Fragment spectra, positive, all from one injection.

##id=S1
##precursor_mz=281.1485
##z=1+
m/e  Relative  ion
86.097  3
88.076  7  C4H10NO+ (C10H11NO3 lost)
98.060  9  C5H8NO+ (C9H13NO3 lost)
116.071  49  C5H10NO2+ (C9H11NO2 lost)
120.045  4
120.081  100  C8H10N+ (C6H11NO4 lost)
130.065  12  C9H8N+ (C5H13NO4 lost)
131.049  5  C9H7O+ (C5H14N2O3 lost)
134.081  6  C5H12NO3+ (C9H9NO lost)
147.080  3
149.060  5  C9H9O2+ (C5H12N2O2 lost)
161.096  3
166.086  86  C9H12NO2+ (C5H9NO2 lost)
175.075  3
176.071  3
218.118  14  C13H16NO2+ (CH5NO2 lost)
246.113  3
249.133  7
263.102  5
263.138  9
264.123  51  C14H18NO4+ (NH3 lost)
281.149  67  C14H21N2O4+ precursor
Result: Tentative composition C14H21N2O4+. A better scan would help confirm this. Estimated probability 0.72. RT 3.1 min.

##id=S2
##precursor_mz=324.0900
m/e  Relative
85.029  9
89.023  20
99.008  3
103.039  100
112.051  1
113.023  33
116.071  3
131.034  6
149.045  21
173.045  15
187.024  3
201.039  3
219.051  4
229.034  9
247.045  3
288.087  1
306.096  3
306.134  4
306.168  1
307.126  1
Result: Low-mass fragments fit 173.045 C7H9O5+, 131.034 C5H7O4+, 113.023 C5H5O3+, 103.039 C4H7O3+, 89.023 C3H5O3+, 85.029 C4H5O2+. Candidate ion formulas, none certain: C9H19NNaO10+ (85% of fragment height). RT 3.1 min.

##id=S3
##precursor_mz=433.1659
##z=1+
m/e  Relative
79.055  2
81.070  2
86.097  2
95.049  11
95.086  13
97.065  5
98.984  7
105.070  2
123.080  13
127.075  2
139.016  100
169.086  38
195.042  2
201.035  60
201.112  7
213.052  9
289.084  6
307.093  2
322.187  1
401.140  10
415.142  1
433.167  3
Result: Mass differences fit CH4O to 401.140. Low-mass fragments fit 123.080 C8H11O+, 97.065 C6H9O+, 95.086 C7H11+, 95.049 C6H7O+. RT 3.1 min.

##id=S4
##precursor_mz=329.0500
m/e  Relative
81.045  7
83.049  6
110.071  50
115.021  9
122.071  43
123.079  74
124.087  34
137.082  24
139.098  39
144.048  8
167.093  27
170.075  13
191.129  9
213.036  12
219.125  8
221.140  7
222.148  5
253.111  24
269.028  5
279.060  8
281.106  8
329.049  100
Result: Low-mass fragments fit 124.087 C6H10N3+, 122.071 C6H8N3+, 110.071 C5H8N3+, 83.049 C5H7O+, 81.045 C4H5N2+. Commonly read as 110.071 (histidine immonium), though other structures fit. RT 3.1 min.

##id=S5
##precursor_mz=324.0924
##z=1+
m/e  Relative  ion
85.029  12  C4H5O2+
86.097  5
103.039  100  C4H7O3+
112.051  8
113.023  48  C5H5O3+
116.070  22
131.034  5  C5H7O4+ (C6H11NO6 lost)
138.128  7
173.044  27  C7H9O5+ (C4H9NO5 lost)
181.061  5
207.112  6
218.118  5
229.034  7  C9H9O7+ (C2H9NO3 lost)
246.113  21
264.124  5
274.106  11
278.102  7
292.118  35
306.097  15
306.137  15
306.172  12
307.129  7
Result: The ion is C11H18NO10+. Class: Carboxylic acids and derivatives. A better scan would help confirm this. Estimated probability 0.97. RT 3.2 min.

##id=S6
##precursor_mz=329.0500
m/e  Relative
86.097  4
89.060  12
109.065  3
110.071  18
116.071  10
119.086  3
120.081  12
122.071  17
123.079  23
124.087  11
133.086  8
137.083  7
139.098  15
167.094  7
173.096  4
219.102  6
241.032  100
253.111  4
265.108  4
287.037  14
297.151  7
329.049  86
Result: Low-mass fragments fit 122.071 C6H8N3+, 120.081 C8H10N+, 116.071 C5H10NO2+, 110.071 C5H8N3+, 89.060 C4H9O2+. Commonly read as 110.071 (histidine immonium), though other structures fit. RT 3.3 min.

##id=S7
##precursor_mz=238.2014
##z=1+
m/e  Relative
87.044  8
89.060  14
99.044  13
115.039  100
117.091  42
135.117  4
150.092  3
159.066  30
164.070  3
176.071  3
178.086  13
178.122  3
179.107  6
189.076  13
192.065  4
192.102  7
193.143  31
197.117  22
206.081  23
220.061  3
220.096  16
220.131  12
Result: Tentative composition C11H28NO4+. A better scan would help confirm this. RT 3.3 min.

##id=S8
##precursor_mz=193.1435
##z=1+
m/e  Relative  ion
79.055  4  C6H7+ (C3H14O4 lost)
81.034  8  C5H5O+ (C4H16O3 lost)
91.054  8  C7H7+ (C2H14O4 lost)
93.070  8  C7H9+ (C2H12O4 lost)
95.049  4  C6H7O+ (C3H14O3 lost)
99.080  6  C6H11O+ (C3H10O3 lost)
105.070  21  C8H9+ (CH12O4 lost)
107.086  4
117.055  9
117.091  100  C6H13O2+ (C3H8O2 lost)
119.086  15
123.080  7  C8H11O+ (CH10O3 lost)
133.032  11
133.065  26
133.101  10
147.081  21
147.117  7
148.077  9
151.076  12
151.087  4
165.091  8
175.075  8
Result: Likely formula C9H20O4 ([M+H]+, ion C9H21O4+). Estimated probability 0.88. RT 3.3 min.

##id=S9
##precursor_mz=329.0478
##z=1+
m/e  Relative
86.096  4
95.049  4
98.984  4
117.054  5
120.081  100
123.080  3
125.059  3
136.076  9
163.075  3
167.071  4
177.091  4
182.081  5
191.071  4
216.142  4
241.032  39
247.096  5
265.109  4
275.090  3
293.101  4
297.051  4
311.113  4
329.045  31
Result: Low-mass fragments fit 120.081 C8H10N+. Commonly read as 120.081 (phenylalanine immonium), though other structures fit. RT 3.4 min.

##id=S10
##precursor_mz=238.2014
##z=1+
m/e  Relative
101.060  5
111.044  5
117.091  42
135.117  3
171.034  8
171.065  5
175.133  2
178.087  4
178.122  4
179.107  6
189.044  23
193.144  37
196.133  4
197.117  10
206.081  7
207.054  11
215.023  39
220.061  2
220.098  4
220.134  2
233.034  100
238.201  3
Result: Tentative composition C11H28NO4+. Much of the strong signal is not assigned to this ion. RT 3.5 min.

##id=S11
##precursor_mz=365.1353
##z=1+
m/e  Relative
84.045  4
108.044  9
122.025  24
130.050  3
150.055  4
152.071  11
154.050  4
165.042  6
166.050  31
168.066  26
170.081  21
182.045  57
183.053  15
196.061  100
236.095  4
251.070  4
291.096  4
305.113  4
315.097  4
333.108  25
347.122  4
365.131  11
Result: Low-mass fragments fit 170.081 C8H12NO3+, 168.066 C8H10NO3+, 152.071 C8H10NO2+, 108.044 C6H6NO+. Candidate ion formulas, none certain: C17H21N2O7+ (88% of fragment height). RT 3.5 min.

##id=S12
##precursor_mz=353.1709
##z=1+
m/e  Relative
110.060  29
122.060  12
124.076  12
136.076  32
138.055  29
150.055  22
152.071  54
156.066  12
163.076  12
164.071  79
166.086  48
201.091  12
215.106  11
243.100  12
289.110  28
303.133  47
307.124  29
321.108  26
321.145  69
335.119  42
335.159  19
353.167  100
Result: Mass differences fit CH4O to 321.145. Candidate ion formulas, none certain: C17H25N2O6+ (76% of fragment height). If right, neutral C17H24N2O6, [M+H]+. Under C17H25N2O6+: fragments: 335.159 C17H23N2O5+, 321.145 C16H21N2O5+, 303.133 C16H19N2O4+, 215.106 C14H15O2+, 201.091 C13H13O2+, 166.086 C9H12NO2+, 164.071 C9H10NO2+, 163.076 C10H11O2+, 156.066 C7H10NO3+, 152.071 C8H10NO2+, 150.055 C8H8NO2+, 138.055 C7H8NO2+, 136.076 C8H10NO+, 124.076 C7H10NO+, 122.060 C7H8NO+, 110.060 C6H8NO+. RT 3.5 min.

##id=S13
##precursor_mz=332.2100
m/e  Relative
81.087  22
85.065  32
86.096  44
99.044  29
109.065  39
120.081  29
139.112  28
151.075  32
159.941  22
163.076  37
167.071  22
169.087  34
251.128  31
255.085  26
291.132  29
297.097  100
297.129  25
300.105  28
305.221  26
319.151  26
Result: Low-mass fragments fit 139.112 C9H15O+, 120.081 C8H10N+, 109.065 C7H9O+, 99.044 C5H7O2+, 86.096 C5H12N+, 85.065 C5H9O+. Commonly read as 120.081 (phenylalanine immonium), 86.096 (leucine or isoleucine immonium), though other structures fit. RT 3.7 min.

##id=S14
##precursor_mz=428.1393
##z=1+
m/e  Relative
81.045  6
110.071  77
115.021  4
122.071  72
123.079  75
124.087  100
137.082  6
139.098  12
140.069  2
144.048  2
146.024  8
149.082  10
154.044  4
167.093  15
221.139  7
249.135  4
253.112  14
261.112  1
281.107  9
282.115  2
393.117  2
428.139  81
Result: Low-mass fragments fit 149.082 C7H9N4+, 139.098 C6H11N4+, 137.082 C6H9N4+, 124.087 C6H10N3+, 122.071 C6H8N3+, 110.071 C5H8N3+, 81.045 C4H5N2+. Commonly read as 110.071 (histidine immonium), though other structures fit. Candidate ion formulas, none certain: C20H22N5O4S+ (97% of fragment height). RT 3.8 min.

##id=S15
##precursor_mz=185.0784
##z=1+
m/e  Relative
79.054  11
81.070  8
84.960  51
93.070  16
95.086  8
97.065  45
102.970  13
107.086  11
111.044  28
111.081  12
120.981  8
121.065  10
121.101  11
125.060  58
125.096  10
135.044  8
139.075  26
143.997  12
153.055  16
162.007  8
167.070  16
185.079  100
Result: The ion is C7H14NaO4+. Another ion of the same compound would help confirm this. RT 3.8 min.

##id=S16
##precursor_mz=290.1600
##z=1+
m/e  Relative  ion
101.060  16  C5H9O2+ (C8H15NO4 lost)
109.065  16  C7H9O+ (C6H15NO5 lost)
109.076  4
110.084  12
111.044  12  C6H7O2+ (C7H17NO4 lost)
121.101  8  C9H13+ (C4H11NO6 lost)
123.081  7  C8H11O+ (C5H13NO5 lost)
123.117  4
127.075  28  C7H11O2+ (C6H13NO4 lost)
138.079  29
139.087  3
139.112  14  C9H15O+ (C4H9NO5 lost)
154.086  3
157.123  5  C9H17O2+ (C4H7NO4 lost)
167.107  15  C10H15O2+ (C3H9NO4 lost)
169.086  100  C9H13O3+ (C4H11NO3 lost)
185.117  9  C10H17O3+ (C3H7NO3 lost)
227.128  28  C12H19O4+ (CH5NO2 lost)
230.092  4
255.123  4  C13H19O5+ (H2O + NH3 lost)
272.140  10
273.133  9  C13H21O6+ (NH3 lost)
Result: Likely formula C13H20O6 ([M+NH4]+, ion C13H24NO6+). Estimated probability 0.90. RT 3.8 min.
Ranked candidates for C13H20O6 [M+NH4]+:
  6,8-dioxotridecanedioic acid, O=C(O)CCCCC(=O)CC(=O)CCCCC(=O)O 5%
  CCC1CC(=O)OC(C)CC(=O)OC(C)CC(=O)O1 3%
  CC(C)(CC(=O)CC(=O)CC(C)(C)C(=O)O)C(=O)O (in silico) 3%
  something else 89%

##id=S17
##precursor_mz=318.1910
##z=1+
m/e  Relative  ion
88.076  7  C4H10NO+
91.054  6  C7H7+
95.049  6  C6H7O+
96.081  6  C6H10N+
97.065  6  C6H9O+
111.044  8  C6H7O2+
114.091  100  C6H12NO+
115.076  10  C6H11O2+
119.086  24  C9H11+ (C6H17NO6 lost)
120.081  6  C8H10N+ (C7H18O6 lost)
136.062  15
151.076  7  C9H11O2+ (C6H17NO4 lost)
241.155  34
245.178  55
247.098  6
265.107  9
273.180  28
283.117  8
290.148  7
300.131  7
300.163  6
301.126  8
Result: Tentative composition C15H28NO6+. A better scan would help confirm this. Estimated probability 0.83. RT 3.9 min.

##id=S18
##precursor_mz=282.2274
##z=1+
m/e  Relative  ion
84.045  5
101.060  5  C5H9O2+ (C8H23NO3 lost)
103.075  100  C5H11O2+ (C8H21NO3 lost)
116.071  7
117.055  2
117.091  12  C6H13O2+ (C7H19NO3 lost)
120.081  7
121.029  68
121.085  6
144.066  2
161.118  31
162.076  10
180.102  6
181.105  9
208.132  4
219.159  5  C11H23O4+ (C2H9NO lost)
222.077  4
237.170  71  C11H25O5+ (C2H7N lost)
250.107  2
264.089  2
264.124  6
264.160  4
Result: Likely formula C13H28O5 ([M+NH4]+, ion C13H32NO5+). Estimated probability 0.71. RT 3.9 min.

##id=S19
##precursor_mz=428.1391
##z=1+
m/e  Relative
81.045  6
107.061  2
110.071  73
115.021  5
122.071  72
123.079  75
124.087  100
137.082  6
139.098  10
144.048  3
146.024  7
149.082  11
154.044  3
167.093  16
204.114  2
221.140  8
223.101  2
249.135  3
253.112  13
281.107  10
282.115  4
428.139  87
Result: Low-mass fragments fit 167.093 C7H11N4O+, 149.082 C7H9N4+, 139.098 C6H11N4+, 137.082 C6H9N4+, 124.087 C6H10N3+, 122.071 C6H8N3+, 110.071 C5H8N3+, 81.045 C4H5N2+. Commonly read as 110.071 (histidine immonium), though other structures fit. Candidate ion formulas, none certain: C20H22N5O4S+ (100% of fragment height). RT 4.0 min.

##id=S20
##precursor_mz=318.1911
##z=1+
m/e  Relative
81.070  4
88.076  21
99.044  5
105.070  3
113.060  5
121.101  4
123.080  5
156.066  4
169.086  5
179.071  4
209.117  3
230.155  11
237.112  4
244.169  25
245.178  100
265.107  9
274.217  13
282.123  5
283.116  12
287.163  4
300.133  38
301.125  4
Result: The ion is C15H28NO6+. A better scan would help confirm this. RT 4.0 min.

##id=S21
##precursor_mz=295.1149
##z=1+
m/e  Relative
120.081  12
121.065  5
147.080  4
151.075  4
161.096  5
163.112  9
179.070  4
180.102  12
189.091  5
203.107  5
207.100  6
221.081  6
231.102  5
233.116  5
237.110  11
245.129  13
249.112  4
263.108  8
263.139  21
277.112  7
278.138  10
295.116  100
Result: Low-mass fragments fit 163.112 C11H15O+, 121.065 C8H9O+, 120.081 C8H10N+. Commonly read as 120.081 (phenylalanine immonium), though other structures fit. RT 4.0 min.

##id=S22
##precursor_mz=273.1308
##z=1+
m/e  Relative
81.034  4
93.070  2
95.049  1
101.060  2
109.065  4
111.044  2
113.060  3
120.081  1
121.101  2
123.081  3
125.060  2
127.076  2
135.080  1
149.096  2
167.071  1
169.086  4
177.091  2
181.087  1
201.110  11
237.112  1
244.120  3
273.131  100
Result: Low-mass fragments fit 149.096 C10H13O+, 123.081 C8H11O+, 121.101 C9H13+, 120.081 C8H10N+, 109.065 C7H9O+, 101.060 C5H9O2+, 95.049 C6H7O+, 93.070 C7H9+, 81.034 C5H5O+. Candidate ion formulas, none certain: C11H22NaO6+ (91% of fragment height). RT 4.0 min.

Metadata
Organism: Pseudo-nitzschia hasleana
Acquired on: Q-Exactive
Preparation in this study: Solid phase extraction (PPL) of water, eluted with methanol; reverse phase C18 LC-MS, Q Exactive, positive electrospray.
Material: culture dissolved organic matter
Extract: unfiltered
Data set: Pseudonitzschia Metabolomes
